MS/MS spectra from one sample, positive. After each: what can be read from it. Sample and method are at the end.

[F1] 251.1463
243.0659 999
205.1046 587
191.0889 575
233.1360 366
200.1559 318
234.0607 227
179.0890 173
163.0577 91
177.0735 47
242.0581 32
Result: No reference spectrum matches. No confident formula. Losses from the precursor: H2O to 233.1360, C2H6O to 205.1046. tR 64.5 min.

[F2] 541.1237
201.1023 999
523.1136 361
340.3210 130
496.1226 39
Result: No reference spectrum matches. Formula candidates: C21H25N4O11S+ (67% of fragment height). Losses from the precursor: H2O to 523.1136. tR 64.0 min.

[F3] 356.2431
311.1852 999 C17H27O5+ (C2H7N lost)
324.3259 233
284.0709 109
322.0347 94
325.3297 93
263.8648 86
175.0024 60
338.3410 55
293.2108 49 C18H29O3+ (CH5NO2 lost)
328.0585 46
338.2153 44
267.9984 44
339.0614 44
327.8975 42
311.2222 41 C18H31O4+ (CH3NO lost)
263.0444 38
132.8997 35
309.8872 35
315.2445 32
286.0074 30
Result: Tentative composition C19H34NO5+. Estimated probability 0.66. tR 64.4 min.

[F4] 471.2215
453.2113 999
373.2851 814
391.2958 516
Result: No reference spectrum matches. Formula candidates: C23H40BrN2O3+ (100% of fragment height). Losses from the precursor: H2O to 453.2113. tR 64.7 min.

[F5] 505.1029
412.0450 999
487.0922 631 C29H15N2O6+ (H2O lost)
384.0501 218
486.1060 102
411.0974 101
505.0991 52 C29H17N2O7+ (precursor)
395.0662 46
411.0609 41
396.0694 33
Result: Tentative composition C29H17N2O7+. Estimated probability 0.62. tR 64.6 min.

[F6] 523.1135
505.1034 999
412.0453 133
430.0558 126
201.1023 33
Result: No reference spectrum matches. Formula candidates: C29H19N2O8+ (100% of fragment height). Losses from the precursor: H2O to 505.1034. tR 64.5 min.

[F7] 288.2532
106.0863 999 C4H12NO2+
227.2006 973 C14H27O2+ (C2H7NO lost)
270.2427 147 C16H32NO2+ (H2O lost)
88.0757 137 C4H10NO+
270.2793 53
Result: Likely Lauryl diethanolamide, CCCCCCCCCCCC(=O)N(CCO)CCO or a close isomer (C16H33NO3, [M+H]+). Estimated probability 0.82. tR 65.7 min.
Chance of each structure for C16H33NO3 [M+H]+: Lauryl diethanolamide, CCCCCCCCCCCC(=O)N(CCO)CCO 43%; none of these 57%

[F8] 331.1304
175.0156 999 C6H8O4P+
275.0680 947 C11H16O6P+ (C4H8 lost)
231.0782 306 C10H16O4P+
227.0468 128 C10H12O4P+
303.0764 124
202.0498 98
232.0393 84
181.0261 56 C5H10O5P+
248.0341 40
220.0393 34
Result: Tentative composition C15H24O6P+. Estimated probability 0.50. tR 65.2 min.
Chance of each structure for C15H23O6P [M+H]+: CCCCOP(=O)(OCC1(CO)COC1)Oc1ccccc1 (in silico) 15%; none of these 85%

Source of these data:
Source given for the study: environmental samples
MS platform: LTQ Orbitrap Velos Pro
Health: hydraulic fracturing impacted
Microcosm type: biotic
Treatment: DBNPA biocide
Material: stream water
Setting: Laurel stream
Time: day 21
Study: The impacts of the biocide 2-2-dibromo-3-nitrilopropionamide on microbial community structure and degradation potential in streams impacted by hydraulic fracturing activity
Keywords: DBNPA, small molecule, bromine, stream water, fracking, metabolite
